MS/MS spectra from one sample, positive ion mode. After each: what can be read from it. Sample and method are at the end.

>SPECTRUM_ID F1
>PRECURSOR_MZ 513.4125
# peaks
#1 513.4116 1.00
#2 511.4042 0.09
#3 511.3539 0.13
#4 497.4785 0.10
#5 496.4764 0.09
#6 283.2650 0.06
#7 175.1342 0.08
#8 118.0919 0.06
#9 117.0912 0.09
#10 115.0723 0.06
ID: Composition C28H58NaO6+; not identified further. This ion alone may not settle the call. Retention time: 8.5 min.

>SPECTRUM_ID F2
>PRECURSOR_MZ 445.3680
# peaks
#1 445.3645 0.54 C29H49O3+ (precursor)
#2 429.3731 0.22
#3 428.3649 0.53 C29H48O2+•
#4 410.3491 0.15
#5 360.3289 0.25
#6 359.3301 1.00 C25H43O+
#7 195.1194 0.13
#8 135.1171 0.15 C10H15+
#9 133.0889 0.16
#10 89.0588 0.46
ID: Best ion formula, uncertain: C29H49O3+. Retention time: 8.5 min.
Candidates for C29H48O3 [M+H]+, with the chance of each: C=C1C(=CC=C2CCCC3(C)C2CCC3C(C)CCCC(O)(CC)CC)CC(O)CC1O: 22% | CC(CCCC1(O)CCCC1)C1CCC2C(=CC=C3CC(O)C(C)C(O)C3)CCCC21C: 4% | none of these: 74%

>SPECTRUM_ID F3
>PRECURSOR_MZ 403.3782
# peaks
#1 341.3466 0.06
#2 195.1245 0.06
#3 151.0963 1.00 C6H15O4+
#4 133.0847 0.42
#5 107.0705 0.09 C4H11O3+
#6 99.1166 0.07 C7H15+
#7 90.0615 0.07
#8 89.0589 0.93
#9 85.1014 0.06 C6H13+
#10 83.0862 0.10 C6H11+
ID: Likely formula C24H50O4 ([M+H]+, ion C24H51O4+). A better scan would help confirm this. Retention time: 8.6 min.
Candidates for C24H50O4 [M+H]+, with the chance of each: 2-[2-(2-octadecoxyethoxy)ethoxy]ethanol, CCCCCCCCCCCCCCCCCCOCCOCCOCCO: 31% | none of these: 69%

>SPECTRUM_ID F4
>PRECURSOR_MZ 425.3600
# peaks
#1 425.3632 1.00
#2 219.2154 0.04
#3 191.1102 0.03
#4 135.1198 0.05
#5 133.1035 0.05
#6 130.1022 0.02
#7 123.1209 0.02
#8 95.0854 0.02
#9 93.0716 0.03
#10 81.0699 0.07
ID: By mass alone: 95.0854 C7H11+, 81.0699 C6H9+. Retention time: 8.6 min.

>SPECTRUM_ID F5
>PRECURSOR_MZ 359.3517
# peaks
#1 357.3163 0.15
#2 357.2702 0.13
#3 301.2998 0.09
#4 301.2189 0.08
#5 175.1478 0.10
#6 135.1165 0.14 C10H15+
#7 133.1016 0.09
#8 107.0692 1.00 C4H11O3+
#9 89.0586 0.42
#10 85.1012 0.15 C6H13+
ID: Likely formula C22H46O3 ([M+H]+, ion C22H47O3+). A better scan would help confirm this. Retention time: 8.6 min.
Candidates for C22H46O3 [M+H]+, with the chance of each: 2-(2-octadecoxyethoxy)ethanol, CCCCCCCCCCCCCCCCCCOCCOCCO: 46% | 2-[2-(16-methylheptadecoxy)ethoxy]ethanol, CC(C)CCCCCCCCCCCCCCCOCCOCCO: 3% | 2-methoxy-3-octadecoxypropan-1-ol, CCCCCCCCCCCCCCCCCCOCC(CO)OC: 3% | none of these: 48%

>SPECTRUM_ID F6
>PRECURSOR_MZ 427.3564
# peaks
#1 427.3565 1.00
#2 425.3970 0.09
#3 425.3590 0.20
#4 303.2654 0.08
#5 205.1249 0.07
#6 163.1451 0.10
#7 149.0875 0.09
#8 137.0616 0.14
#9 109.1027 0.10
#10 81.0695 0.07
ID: Best ion formula, uncertain: C29H47O2+. A better scan would help confirm this. Retention time: 8.6 min.

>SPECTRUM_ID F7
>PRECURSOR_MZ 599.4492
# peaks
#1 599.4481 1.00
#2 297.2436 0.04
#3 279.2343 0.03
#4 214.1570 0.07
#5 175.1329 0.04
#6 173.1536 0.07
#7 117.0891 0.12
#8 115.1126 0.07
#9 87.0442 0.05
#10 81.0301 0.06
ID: Best ion formula, uncertain: C32H64NaO8+. This ion alone may not settle the call. Retention time: 8.6 min.

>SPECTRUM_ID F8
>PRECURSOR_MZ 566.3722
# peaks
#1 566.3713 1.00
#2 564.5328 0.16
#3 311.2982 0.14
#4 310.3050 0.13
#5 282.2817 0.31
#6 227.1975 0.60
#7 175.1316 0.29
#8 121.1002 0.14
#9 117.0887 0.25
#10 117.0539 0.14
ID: By mass alone: 117.0539 C5H9O3+. Retention time: 8.6 min.

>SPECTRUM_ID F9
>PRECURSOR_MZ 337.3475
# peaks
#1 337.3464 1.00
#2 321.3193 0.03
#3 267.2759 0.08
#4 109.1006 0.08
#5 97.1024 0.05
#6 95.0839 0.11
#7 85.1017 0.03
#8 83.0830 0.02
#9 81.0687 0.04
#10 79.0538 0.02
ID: Best ion formula, uncertain: C23H45O+. A better scan would help confirm this. Retention time: 8.6 min.

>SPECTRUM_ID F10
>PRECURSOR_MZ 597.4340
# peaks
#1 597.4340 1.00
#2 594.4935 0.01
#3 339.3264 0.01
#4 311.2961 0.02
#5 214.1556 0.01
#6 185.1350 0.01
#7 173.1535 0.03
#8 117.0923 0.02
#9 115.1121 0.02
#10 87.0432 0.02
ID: Best ion formula, uncertain: C32H62NaO8+. This ion alone may not settle the call. Retention time: 8.7 min.

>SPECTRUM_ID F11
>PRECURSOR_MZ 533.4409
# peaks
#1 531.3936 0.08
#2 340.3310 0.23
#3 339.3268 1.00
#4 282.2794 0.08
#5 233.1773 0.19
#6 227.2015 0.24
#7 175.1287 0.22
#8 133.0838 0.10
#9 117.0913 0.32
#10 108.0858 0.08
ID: Best ion formula, uncertain: C30H61O7+. A better scan would help confirm this. Retention time: 8.7 min.

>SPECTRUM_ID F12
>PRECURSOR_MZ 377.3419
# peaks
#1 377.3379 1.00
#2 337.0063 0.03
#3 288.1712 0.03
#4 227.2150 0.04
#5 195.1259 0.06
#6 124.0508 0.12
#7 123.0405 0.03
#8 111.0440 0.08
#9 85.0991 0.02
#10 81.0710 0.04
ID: By mass alone: 111.0440 C6H7O2+. Retention time: 8.7 min.

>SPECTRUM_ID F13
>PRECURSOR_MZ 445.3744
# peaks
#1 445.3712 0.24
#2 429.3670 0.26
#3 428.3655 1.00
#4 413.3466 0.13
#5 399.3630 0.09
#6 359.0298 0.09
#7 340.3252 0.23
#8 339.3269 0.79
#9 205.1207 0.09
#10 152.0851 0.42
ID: Mass differences fit CH4O to 413.3466. Retention time: 8.7 min.

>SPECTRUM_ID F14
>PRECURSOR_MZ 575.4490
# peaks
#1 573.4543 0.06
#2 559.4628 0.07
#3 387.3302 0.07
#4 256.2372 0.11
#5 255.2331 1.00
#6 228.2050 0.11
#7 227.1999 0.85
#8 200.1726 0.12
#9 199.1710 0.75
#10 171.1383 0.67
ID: Best ion formula, uncertain: C32H63O8+. A better scan would help confirm this. Retention time: 8.7 min.

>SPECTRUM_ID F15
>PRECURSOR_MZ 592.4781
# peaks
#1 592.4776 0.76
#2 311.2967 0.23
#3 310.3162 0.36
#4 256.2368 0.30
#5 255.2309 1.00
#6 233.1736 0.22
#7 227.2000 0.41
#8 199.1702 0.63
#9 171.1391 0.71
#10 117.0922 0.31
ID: Best ion formula, uncertain: C32H66NO8+. A better scan would help confirm this. Retention time: 8.7 min.

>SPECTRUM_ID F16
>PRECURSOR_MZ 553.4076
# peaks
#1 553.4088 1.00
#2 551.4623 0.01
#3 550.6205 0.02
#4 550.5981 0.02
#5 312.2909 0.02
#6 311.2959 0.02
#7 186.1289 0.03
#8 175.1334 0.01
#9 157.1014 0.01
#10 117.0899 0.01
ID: Best ion formula, uncertain: C30H58NaO7+. A better scan would help confirm this. Retention time: 8.7 min.

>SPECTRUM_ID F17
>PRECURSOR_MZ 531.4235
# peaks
#1 311.2962 0.26
#2 233.1816 0.09
#3 228.2017 0.17
#4 227.2004 0.96 C14H27O2+
#5 200.1776 0.13
#6 199.1688 1.00 C12H23O2+
#7 176.1378 0.07
#8 175.1314 0.16
#9 117.0905 0.32 C6H13O2+
#10 115.0757 0.10 C6H11O2+
ID: Best ion formula, uncertain: C30H59O7+. A better scan would help confirm this. Retention time: 8.7 min.
Candidates for C30H58O7 [M+H]+, with the chance of each: CCCCCCCCC(=O)OCC(C)OCC(C)OCC(C)OCC(C)OC(=O)CCCCCCCC: 7% | CC(C)CCCCCC(=O)OCC(C)OCC(C)OCC(C)OCC(C)OC(=O)CCCCCC(C)C: 4% | none of these: 89%

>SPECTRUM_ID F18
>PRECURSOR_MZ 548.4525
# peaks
#1 311.2928 0.28 C20H39O2+
#2 233.1805 0.21
#3 228.2063 0.21
#4 227.2003 1.00 C14H27O2+
#5 199.1673 0.59
#6 175.1320 0.63 C9H19O3+
#7 171.1405 0.32
#8 146.1130 0.28
#9 117.0915 0.60 C6H13O2+
#10 108.0838 0.22
ID: Composition C30H62NO7+; not identified further. A better scan would help confirm this. Retention time: 8.8 min.

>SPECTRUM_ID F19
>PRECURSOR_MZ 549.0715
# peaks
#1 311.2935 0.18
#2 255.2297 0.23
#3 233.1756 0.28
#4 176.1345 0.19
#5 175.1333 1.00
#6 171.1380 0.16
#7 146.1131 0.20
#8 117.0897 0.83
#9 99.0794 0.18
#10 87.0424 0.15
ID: By mass alone: 171.1380 C10H19O2+. Retention time: 8.8 min.

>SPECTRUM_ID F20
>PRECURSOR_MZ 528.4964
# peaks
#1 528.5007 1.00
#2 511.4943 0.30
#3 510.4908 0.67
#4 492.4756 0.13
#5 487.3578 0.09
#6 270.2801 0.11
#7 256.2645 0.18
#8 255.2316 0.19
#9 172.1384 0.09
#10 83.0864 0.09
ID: Best ion formula, uncertain: C32H66NO4+. A better scan would help confirm this. Retention time: 8.8 min.

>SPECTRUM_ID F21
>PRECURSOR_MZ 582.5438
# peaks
#1 582.5379 0.10 C36H72NO4+ (precursor)
#2 565.5393 0.21
#3 564.5375 0.41
#4 561.4838 0.10
#5 543.4861 0.10
#6 282.2760 0.20
#7 265.2757 0.27
#8 264.2687 1.00 C18H34N+
#9 252.2694 0.14
#10 109.1017 0.12 C8H13+
ID: Tentatively the lipid Cer 36:1;O3 (C36H71NO4, [M+H]+). A better scan would help confirm this. Retention time: 8.8 min.

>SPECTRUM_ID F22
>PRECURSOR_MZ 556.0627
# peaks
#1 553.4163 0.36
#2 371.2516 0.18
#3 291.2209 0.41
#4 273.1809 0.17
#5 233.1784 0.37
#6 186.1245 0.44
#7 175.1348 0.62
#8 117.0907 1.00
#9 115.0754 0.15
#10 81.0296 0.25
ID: By mass alone: 117.0907 C6H13O2+, 115.0754 C6H11O2+. Retention time: 8.8 min.

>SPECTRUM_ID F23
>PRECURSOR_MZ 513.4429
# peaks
#1 513.4379 0.61 C33H57N2O2+ (precursor)
#2 510.3932 0.05
#3 497.4747 0.08
#4 496.4755 0.10
#5 496.4203 0.05
#6 242.2463 0.07
#7 177.1021 0.11 C10H13N2O+
#8 161.0812 0.09
#9 160.0762 1.00 C10H10NO+
#10 98.9836 0.05
ID: Likely N-[2-(5-hydroxy-1H-indol-3-yl)ethyl]tricosanamide, CCCCCCCCCCCCCCCCCCCCCCC(=O)NCCc1c[nH]c2ccc(O)cc12 or a close isomer (C33H56N2O2, [M+H]+). Likely class: Indoles and derivatives. Retention time: 8.8 min.
Candidates for C33H56N2O2 [M+H]+, with the chance of each: N-[2-(5-hydroxy-1H-indol-3-yl)ethyl]tricosanamide, CCCCCCCCCCCCCCCCCCCCCCC(=O)NCCc1c[nH]c2ccc(O)cc12: 45% | none of these: 55%

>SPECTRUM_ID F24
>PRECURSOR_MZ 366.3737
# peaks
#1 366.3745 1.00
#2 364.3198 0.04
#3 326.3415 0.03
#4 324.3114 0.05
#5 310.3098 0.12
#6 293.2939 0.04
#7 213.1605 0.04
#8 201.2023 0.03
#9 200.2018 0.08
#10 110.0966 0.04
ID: Best ion formula, uncertain: C24H48NO+. A better scan would help confirm this. Retention time: 8.8 min.

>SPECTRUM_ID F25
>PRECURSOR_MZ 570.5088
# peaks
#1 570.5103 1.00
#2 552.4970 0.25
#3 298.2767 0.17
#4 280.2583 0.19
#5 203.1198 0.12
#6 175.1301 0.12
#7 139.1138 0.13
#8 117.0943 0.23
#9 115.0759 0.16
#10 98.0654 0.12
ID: Best ion formula, uncertain: C34H68NO5+. Retention time: 8.8 min.

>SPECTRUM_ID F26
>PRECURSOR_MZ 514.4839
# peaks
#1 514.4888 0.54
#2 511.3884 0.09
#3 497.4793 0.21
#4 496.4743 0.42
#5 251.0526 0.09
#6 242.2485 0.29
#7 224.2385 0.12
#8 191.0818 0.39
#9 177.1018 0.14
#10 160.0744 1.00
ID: Unassigned. Retention time: 8.8 min.

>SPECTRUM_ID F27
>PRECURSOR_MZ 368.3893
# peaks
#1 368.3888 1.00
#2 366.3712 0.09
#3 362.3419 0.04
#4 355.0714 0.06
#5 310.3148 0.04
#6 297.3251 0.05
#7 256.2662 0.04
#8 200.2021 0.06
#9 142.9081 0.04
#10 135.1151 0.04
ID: Best ion formula, uncertain: C24H50NO+. Retention time: 8.9 min.

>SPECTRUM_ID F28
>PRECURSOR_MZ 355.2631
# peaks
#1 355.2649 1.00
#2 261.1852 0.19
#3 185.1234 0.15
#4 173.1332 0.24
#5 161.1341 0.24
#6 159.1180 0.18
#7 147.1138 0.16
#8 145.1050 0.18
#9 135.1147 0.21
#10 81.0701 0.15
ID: By mass alone: 81.0701 C6H9+. Retention time: 8.9 min.

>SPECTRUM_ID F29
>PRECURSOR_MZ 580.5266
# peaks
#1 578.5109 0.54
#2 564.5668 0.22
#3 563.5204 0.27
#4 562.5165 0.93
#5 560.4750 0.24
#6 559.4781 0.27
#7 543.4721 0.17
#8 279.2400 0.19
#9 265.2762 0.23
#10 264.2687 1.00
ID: Mass differences fit H2O to 562.5165. Retention time: 8.9 min.

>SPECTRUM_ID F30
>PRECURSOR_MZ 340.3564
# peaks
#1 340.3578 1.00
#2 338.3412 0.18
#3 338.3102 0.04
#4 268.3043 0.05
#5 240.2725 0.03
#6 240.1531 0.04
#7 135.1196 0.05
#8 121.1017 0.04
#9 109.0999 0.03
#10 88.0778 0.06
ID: Best ion formula, uncertain: C22H46NO+. A better scan would help confirm this. Retention time: 8.9 min.

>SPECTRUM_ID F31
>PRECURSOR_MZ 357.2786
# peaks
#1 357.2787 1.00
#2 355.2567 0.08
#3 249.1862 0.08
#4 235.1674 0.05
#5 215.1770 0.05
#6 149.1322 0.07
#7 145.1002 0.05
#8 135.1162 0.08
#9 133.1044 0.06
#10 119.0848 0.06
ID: Best ion formula, uncertain: C24H37O2+. Retention time: 8.9 min.

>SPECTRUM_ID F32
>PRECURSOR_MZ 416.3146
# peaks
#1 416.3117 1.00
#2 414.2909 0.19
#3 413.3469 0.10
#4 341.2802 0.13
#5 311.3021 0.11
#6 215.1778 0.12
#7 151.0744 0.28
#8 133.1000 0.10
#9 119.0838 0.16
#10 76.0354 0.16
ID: No annotation. Retention time: 9.0 min.

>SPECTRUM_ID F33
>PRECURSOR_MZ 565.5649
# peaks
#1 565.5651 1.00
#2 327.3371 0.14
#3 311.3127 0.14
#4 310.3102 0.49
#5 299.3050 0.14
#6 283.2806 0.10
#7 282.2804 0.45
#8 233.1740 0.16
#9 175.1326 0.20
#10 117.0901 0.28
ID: Likely N-[2-(hexadecanoylamino)ethyl]octadecanamide, CCCCCCCCCCCCCCCCCC(=O)NCCNC(=O)CCCCCCCCCCCCCCC or a close isomer (C36H72N2O2, [M+H]+). Retention time: 9.0 min.

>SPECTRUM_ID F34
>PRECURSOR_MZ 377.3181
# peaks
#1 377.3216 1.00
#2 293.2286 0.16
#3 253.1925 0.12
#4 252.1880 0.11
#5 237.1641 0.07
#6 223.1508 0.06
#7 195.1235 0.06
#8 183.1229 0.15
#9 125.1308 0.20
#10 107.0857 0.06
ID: By mass alone: 107.0857 C8H11+. Retention time: 9.0 min.

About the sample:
Organism or sample type: Homo sapiens
Instrument: maXis impact HD
Extract: 90% ethanol-water
Method: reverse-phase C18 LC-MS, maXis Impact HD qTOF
Material: stool (fecal swab)
Dataset: American Gut Phase 1 - Metabolomics
